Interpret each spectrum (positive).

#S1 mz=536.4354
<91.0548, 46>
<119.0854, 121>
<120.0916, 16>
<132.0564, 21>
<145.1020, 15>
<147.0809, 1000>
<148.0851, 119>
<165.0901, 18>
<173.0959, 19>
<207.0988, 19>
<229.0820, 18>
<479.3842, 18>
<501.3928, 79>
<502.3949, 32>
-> Likely formula C32H54O5 ([M+NH4]+, ion C32H58NO5+). Estimated probability 0.84. Retention time: 869 s.
Fragment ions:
91.0548 C7H7+
119.0854 C9H11+
147.0809 C10H11O+
501.3928 C32H53O4+ (loss of H2O + NH3)

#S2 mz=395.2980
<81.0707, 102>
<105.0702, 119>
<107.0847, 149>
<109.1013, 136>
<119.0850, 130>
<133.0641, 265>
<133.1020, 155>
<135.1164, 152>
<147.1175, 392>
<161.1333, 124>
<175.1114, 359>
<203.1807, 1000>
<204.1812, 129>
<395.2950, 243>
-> Ion formula probably C27H39O2+. Estimated probability 0.53. Retention time: 870 s.
Fragment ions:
81.0707 C6H9+
105.0702 C8H9+
107.0847 C8H11+
109.1013 C8H13+
119.0850 C9H11+
133.0641 C9H9O+
133.1020 C10H13+
135.1164 C10H15+
161.1333 C12H17+
175.1114 C12H15O+
203.1807 C15H23+ (loss of C12H16O2)
395.2950 precursor

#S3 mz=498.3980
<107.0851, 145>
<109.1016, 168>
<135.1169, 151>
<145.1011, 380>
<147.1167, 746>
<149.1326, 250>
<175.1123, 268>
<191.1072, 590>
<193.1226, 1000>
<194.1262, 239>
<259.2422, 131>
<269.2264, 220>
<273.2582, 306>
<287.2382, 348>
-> Ion formula probably C32H52NO3+. Estimated probability 0.65. Retention time: 873 s.
Fragment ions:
107.0851 C8H11+
109.1016 C8H13+
135.1169 C10H15+
145.1011 C11H13+
175.1123 C12H15O+
191.1072 C12H15O2+
193.1226 C12H17O2+
259.2422 C19H31+
269.2264 C20H29+
273.2582 C20H33+
287.2382 C20H31O+

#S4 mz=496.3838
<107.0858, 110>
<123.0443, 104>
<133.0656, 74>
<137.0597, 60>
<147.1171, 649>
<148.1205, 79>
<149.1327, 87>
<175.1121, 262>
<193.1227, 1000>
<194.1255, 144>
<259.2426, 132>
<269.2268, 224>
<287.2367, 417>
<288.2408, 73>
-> Likely formula C32H46O3 ([M+NH4]+, ion C32H50NO3+). Estimated probability 0.79. Retention time: 875 s.
Fragment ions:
107.0858 C8H11+
123.0443 C7H7O2+
133.0656 C9H9O+
137.0597 C8H9O2+
175.1121 C12H15O+
193.1227 C12H17O2+
259.2426 C19H31+
269.2268 C20H29+
287.2367 C20H31O+

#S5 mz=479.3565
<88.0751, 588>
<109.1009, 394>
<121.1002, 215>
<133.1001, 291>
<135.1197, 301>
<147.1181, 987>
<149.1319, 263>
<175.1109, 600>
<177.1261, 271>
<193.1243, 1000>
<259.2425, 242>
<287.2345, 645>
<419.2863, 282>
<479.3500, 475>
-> Ion formula probably C32H47O3+. This scan alone may not settle the call. Estimated probability 0.68. Retention time: 875 s.
Fragment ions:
109.1009 C8H13+
133.1001 C10H13+
175.1109 C12H15O+
177.1261 C12H17O+
193.1243 C12H17O2+
259.2425 C19H31+
287.2345 C20H31O+ (loss of C12H16O2)
479.3500 precursor

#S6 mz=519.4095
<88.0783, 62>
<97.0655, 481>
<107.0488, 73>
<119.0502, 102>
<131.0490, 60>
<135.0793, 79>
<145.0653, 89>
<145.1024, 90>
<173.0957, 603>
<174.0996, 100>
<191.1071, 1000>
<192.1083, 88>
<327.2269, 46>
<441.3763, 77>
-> Ion formula probably C32H55O5+. Estimated probability 0.62. Retention time: 878 s.
Fragment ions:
97.0655 C6H9O+
107.0488 C7H7O+
119.0502 C8H7O+
131.0490 C9H7O+
135.0793 C9H11O+
145.0653 C10H9O+
145.1024 C11H13+
173.0957 C12H13O+
191.1071 C12H15O2+
441.3763 C30H49O2+ (loss of C2H6O3)

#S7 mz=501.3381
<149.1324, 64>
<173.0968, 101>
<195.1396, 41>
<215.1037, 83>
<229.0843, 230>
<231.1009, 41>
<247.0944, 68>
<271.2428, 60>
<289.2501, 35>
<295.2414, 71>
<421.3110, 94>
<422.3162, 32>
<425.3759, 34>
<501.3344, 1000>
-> Ion formula probably C32H46NaO3+. This ion alone may not settle the call. Estimated probability 0.56. Retention time: 880 s.
Fragment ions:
173.0968 C12H13O+
195.1396 C12H19O2+
215.1037 C12H16NaO2+
501.3344 precursor

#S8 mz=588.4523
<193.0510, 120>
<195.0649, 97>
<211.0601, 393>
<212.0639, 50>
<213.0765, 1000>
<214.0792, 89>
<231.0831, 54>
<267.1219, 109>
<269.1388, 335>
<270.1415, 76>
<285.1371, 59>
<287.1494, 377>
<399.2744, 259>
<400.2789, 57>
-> Likely formula C32H58O8 ([M+NH4]+, ion C32H62NO8+). Estimated probability 0.77. Retention time: 885 s.
Fragment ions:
193.0510 C10H9O4+
195.0649 C10H11O4+
211.0601 C10H11O5+
213.0765 C10H13O5+
267.1219 C14H19O5+
269.1388 C14H21O5+
287.1494 C14H23O6+
399.2744 C22H39O6+ (loss of C10H23NO2)
Candidates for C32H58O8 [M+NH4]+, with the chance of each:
0.29 tris(2-ethylhexyl) 2-acetyloxypropane-1,2,3-tricarboxylate, CCCCC(CC)COC(=O)CC(CC(=O)OCC(CC)CCCC)(OC(C)=O)C(=O)OCC(CC)CCCC
0.71 not listed

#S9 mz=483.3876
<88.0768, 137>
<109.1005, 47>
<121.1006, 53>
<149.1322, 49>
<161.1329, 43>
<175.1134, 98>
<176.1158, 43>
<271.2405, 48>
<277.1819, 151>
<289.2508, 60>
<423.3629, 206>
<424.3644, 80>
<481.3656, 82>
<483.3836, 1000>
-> Likely formula C32H50O3 ([M+H]+, ion C32H51O3+). This scan alone may not settle the call. Estimated probability 0.79. Retention time: 885 s.
Fragment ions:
109.1005 C8H13+
161.1329 C12H17+
175.1134 C12H15O+
271.2405 C20H31+
277.1819 C17H25O3+
289.2508 C20H33O+ (loss of C12H18O2)
423.3629 C30H47O+ (loss of C2H4O2)
483.3836 precursor

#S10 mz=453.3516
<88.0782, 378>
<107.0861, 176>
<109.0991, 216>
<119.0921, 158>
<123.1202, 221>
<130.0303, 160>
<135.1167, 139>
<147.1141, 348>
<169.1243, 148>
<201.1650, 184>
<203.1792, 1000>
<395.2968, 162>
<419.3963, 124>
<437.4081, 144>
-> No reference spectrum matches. No confident formula. Small ions: 169.1243 C10H17O2+, 107.0861 C8H11+. Retention time: 886 s.

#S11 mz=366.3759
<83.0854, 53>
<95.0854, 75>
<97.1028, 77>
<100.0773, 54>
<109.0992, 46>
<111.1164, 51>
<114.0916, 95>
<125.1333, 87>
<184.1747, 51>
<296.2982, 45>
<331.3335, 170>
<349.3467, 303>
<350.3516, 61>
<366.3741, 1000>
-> Probably FA 24:1 amide, C24H47NO, as [M+H]+. Estimated probability 0.75. Retention time: 888 s.
Fragment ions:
83.0854 C6H11+
95.0854 C7H11+
97.1028 C7H13+
100.0773 C5H10NO+
111.1164 C8H15+
114.0916 C6H12NO+
125.1333 C9H17+
296.2982 C19H38NO+ (loss of C5H10)
331.3335 C24H43+ (loss of H2O + NH3)
349.3467 C24H45O+ (loss of NH3)
366.3741 precursor

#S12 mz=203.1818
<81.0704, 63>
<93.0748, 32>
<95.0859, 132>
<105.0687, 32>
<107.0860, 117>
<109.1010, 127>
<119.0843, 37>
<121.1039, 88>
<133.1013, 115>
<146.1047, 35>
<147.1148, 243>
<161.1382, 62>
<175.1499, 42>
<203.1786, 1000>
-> The ion is C15H23+. Estimated probability 1.00. Retention time: 891 s.
Fragment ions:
81.0704 C6H9+ (loss of C9H14)
95.0859 C7H11+ (loss of C8H12)
105.0687 C8H9+ (loss of C7H14)
107.0860 C8H11+ (loss of C7H12)
109.1010 C8H13+ (loss of C7H10)
119.0843 C9H11+ (loss of C6H12)
133.1013 C10H13+ (loss of C5H10)
175.1499 C13H19+ (loss of C2H4)
203.1786 precursor

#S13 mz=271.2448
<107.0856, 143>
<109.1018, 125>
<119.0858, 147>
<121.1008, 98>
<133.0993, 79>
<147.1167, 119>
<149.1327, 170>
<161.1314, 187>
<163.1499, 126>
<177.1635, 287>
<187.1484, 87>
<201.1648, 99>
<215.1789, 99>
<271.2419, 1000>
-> Ion formula probably C20H31+. Estimated probability 0.80. Retention time: 892 s.
Fragment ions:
107.0856 C8H11+ (loss of C12H20)
109.1018 C8H13+ (loss of C12H18)
119.0858 C9H11+ (loss of C11H20)
133.0993 C10H13+ (loss of C10H18)
161.1314 C12H17+ (loss of C8H14)
163.1499 C12H19+ (loss of C8H12)
177.1635 C13H21+ (loss of C7H10)
187.1484 C14H19+ (loss of C6H12)
201.1648 C15H21+ (loss of C5H10)
215.1789 C16H23+ (loss of C4H8)
271.2419 precursor

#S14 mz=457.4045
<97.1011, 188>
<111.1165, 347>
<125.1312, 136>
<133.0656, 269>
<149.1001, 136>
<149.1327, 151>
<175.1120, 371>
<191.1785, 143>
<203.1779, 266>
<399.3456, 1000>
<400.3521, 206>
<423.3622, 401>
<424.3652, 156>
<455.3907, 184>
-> Ion formula probably C26H53N2O4+. This ion alone may not settle the call. Estimated probability 0.80. Retention time: 895 s.
Fragment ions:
97.1011 C7H13+
111.1165 C8H15+
125.1312 C9H17+
133.0656 C9H9O+
175.1120 C12H15O+
191.1785 C14H23+
399.3456 C24H47O4+ (loss of C2H6N2)
423.3622 C25H47N2O3+ (loss of CH6O)

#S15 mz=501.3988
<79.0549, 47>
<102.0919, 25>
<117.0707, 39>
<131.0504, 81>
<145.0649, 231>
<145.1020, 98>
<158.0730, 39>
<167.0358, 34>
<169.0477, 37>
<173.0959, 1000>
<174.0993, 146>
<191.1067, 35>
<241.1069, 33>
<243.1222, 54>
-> Ion formula probably C32H53O4+. This scan alone may not settle the call. Estimated probability 0.70. Retention time: 896 s.
Fragment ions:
79.0549 C6H7+
131.0504 C9H7O+
145.0649 C10H9O+
145.1020 C11H13+
173.0959 C12H13O+

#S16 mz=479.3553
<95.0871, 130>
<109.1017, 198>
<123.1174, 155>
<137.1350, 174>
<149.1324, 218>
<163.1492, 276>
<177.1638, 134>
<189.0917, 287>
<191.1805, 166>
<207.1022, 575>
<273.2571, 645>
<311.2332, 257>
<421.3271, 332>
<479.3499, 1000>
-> Likely formula C32H46O3 ([M+H]+, ion C32H47O3+). Estimated probability 0.78. Retention time: 899 s.
Fragment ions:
95.0871 C7H11+
109.1017 C8H13+
163.1492 C12H19+
177.1638 C13H21+
189.0917 C12H13O2+
191.1805 C14H23+
207.1022 C12H15O3+
273.2571 C20H33+
479.3499 precursor

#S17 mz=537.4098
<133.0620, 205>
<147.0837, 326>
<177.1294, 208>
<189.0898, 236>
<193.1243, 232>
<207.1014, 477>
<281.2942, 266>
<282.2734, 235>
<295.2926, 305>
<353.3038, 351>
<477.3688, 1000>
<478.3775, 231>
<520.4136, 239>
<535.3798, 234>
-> Ion formula probably C32H57O6+. This scan alone may not settle the call. Much of the strong signal is not assigned to this ion. Retention time: 904 s.

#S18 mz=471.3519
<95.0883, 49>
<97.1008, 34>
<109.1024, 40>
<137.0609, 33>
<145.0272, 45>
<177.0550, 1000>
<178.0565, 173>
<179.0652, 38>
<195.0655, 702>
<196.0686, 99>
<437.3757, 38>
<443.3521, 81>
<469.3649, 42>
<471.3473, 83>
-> Ion formula probably C30H47O4+. Estimated probability 0.71. Retention time: 904 s.
Fragment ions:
145.0272 C9H5O2+
177.0550 C10H9O3+
195.0655 C10H11O4+
443.3521 C29H47O3+ (loss of CO)
471.3473 precursor

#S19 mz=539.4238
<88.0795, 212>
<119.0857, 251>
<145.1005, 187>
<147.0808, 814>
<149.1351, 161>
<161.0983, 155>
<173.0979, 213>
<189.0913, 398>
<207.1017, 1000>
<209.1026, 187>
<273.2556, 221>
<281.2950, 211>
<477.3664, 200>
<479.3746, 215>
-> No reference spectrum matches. No confident formula. Retention time: 905 s.

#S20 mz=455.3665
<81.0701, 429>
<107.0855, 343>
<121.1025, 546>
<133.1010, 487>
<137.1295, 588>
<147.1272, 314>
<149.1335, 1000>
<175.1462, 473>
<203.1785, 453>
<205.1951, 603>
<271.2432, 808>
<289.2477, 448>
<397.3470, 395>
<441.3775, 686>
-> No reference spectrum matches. No confident formula. Retention time: 909 s.

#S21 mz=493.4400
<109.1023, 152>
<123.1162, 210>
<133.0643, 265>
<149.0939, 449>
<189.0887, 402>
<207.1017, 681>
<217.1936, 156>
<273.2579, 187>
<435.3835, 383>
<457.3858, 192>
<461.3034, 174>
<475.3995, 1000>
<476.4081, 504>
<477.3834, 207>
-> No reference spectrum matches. No confident formula. Small ions: 109.1023 C8H13+. Retention time: 911 s.

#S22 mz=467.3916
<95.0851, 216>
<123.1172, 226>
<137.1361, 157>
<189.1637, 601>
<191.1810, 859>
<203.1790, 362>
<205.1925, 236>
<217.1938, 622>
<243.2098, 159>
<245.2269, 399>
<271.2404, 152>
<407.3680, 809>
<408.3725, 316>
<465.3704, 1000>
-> The ion is C32H51O2+. Likely class: Prenol lipids. Estimated probability 1.00. Retention time: 913 s.
Fragment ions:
95.0851 C7H11+
189.1637 C14H21+
191.1810 C14H23+
203.1790 C15H23+
217.1938 C16H25+
243.2098 C18H27+
245.2269 C18H29+
271.2404 C20H31+ (loss of C12H20O2)
407.3680 C30H47+ (loss of C2H4O2)

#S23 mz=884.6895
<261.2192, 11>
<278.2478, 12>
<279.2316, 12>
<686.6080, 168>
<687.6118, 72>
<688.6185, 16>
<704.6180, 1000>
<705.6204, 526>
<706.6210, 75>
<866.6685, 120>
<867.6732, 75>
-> A weak lead: HexCer 44:3;O5, C50H93NO11, [M+H]+. Estimated probability 0.60. Retention time: 913 s.
Fragment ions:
686.6080 C44H80NO4+ (loss of C6H14O7)
704.6180 C44H82NO5+ (loss of C6H12O6)
866.6685 C50H92NO10+ (loss of H2O)

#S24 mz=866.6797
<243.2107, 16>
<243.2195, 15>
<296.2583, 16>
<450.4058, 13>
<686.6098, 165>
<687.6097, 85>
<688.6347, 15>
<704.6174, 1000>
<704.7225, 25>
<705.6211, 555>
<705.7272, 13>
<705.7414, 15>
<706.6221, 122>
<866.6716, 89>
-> A weak lead: HexCer 44:3;O5, C50H93NO11, [M+H-H2O]+. Estimated probability 0.50. Retention time: 914 s.
Fragment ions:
686.6098 C44H80NO4+ (loss of C6H12O6)
704.6174 C44H82NO5+ (loss of C6H10O5)
866.6716 precursor

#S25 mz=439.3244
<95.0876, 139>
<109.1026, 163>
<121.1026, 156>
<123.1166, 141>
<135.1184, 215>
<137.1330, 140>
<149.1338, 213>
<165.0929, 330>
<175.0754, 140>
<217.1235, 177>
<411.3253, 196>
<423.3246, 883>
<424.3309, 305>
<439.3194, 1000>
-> The ion is C29H43O3+. This scan alone may not settle the call. Estimated probability 0.98. Retention time: 915 s.
Fragment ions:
109.1026 C8H13+
135.1184 C10H15+
137.1330 C10H17+
165.0929 C10H13O2+
175.0754 C11H11O2+
217.1235 C14H17O2+
411.3253 C28H43O2+ (loss of CO)
439.3194 precursor
Candidates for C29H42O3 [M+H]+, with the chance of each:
0.15 CC(C)=CCCC(C)=CCCC(C)=CCCC1(C)CCc2c(C=O)c(O)c(C)c(C)c2O1
0.03 CC(C)=CCCC(C)=CCCC(C)=CCCC1(C)CCc2c(C)c(OC=O)cc(C)c2O1
0.03 CC(C)=CCCC(C)=CCCC(C)=CCCC1(C)CCc2c(C)c(O)c(C=O)c(C)c2O1
0.79 not listed

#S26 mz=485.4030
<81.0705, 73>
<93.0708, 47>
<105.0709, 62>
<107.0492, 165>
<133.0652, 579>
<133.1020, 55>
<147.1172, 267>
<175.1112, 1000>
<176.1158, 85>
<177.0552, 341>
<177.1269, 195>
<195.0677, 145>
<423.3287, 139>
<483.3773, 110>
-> Ion formula probably C32H53O3+. This scan alone may not settle the call. Estimated probability 0.54. Retention time: 916 s.
Fragment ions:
81.0705 C6H9+
93.0708 C7H9+
105.0709 C8H9+
107.0492 C7H7O+
133.0652 C9H9O+
133.1020 C10H13+
175.1112 C12H15O+
177.0552 C10H9O3+
177.1269 C12H17O+
423.3287 C29H43O2+ (loss of C3H10O)

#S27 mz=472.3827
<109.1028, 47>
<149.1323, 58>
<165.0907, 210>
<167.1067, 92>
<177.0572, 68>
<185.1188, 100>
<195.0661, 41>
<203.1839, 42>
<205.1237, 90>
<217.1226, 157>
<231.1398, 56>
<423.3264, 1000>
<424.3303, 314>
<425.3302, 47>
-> Ion formula probably C30H50NO3+. This scan alone may not settle the call. Estimated probability 0.66. Retention time: 919 s.
Fragment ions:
109.1028 C8H13+
165.0907 C10H13O2+
167.1067 C10H15O2+
185.1188 C10H17O3+
205.1237 C13H17O2+
217.1226 C14H17O2+
231.1398 C15H19O2+
423.3264 C29H43O2+ (loss of CH7NO)

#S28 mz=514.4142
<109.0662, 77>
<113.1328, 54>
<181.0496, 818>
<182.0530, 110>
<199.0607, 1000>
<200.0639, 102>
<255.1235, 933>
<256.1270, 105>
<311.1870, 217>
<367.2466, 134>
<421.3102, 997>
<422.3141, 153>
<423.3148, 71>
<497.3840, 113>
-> Likely formula C29H52O6 ([M+NH4]+, ion C29H56NO6+). Estimated probability 0.71. Retention time: 930 s.
Fragment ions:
109.0662 C7H9O+
113.1328 C8H17+
181.0496 C9H9O4+
199.0607 C9H11O5+
255.1235 C13H19O5+
497.3840 C29H53O6+ (loss of NH3)

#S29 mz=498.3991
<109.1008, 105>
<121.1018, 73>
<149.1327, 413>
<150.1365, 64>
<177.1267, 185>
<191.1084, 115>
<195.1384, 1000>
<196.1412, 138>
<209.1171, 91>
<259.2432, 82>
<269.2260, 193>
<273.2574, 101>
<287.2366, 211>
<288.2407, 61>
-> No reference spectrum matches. No confident formula. Retention time: 932 s.

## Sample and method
Species: Euphorbia hyssopifolia
Mass spectrometer: Maxis II q-TOF
Study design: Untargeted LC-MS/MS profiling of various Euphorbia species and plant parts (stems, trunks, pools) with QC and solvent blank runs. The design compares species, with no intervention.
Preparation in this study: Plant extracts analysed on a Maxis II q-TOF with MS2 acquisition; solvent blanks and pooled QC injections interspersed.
This injection: material: stem
Title: Various plant parts
Tags: Euphorbia, LC-MS
Accession: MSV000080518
